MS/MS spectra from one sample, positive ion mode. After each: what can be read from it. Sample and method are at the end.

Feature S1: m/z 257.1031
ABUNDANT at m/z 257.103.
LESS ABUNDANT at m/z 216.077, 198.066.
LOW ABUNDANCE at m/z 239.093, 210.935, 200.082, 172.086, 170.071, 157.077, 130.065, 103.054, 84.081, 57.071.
Unknown. tR 158 s.

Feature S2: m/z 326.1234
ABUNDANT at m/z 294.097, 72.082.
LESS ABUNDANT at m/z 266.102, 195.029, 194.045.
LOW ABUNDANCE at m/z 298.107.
No confident match or formula. tR 164 s.

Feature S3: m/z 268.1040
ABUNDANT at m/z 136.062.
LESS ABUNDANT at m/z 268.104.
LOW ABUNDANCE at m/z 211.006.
Small ions: 136.062 C5H6N5+. tR 150 s.

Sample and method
Sample origin: Epicoccum nigrum
Instrument: Q Exactive Plus
Preparation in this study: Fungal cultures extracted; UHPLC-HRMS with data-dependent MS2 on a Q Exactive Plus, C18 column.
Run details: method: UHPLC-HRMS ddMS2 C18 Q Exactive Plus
Project: environmental fungi dataset 01
Repository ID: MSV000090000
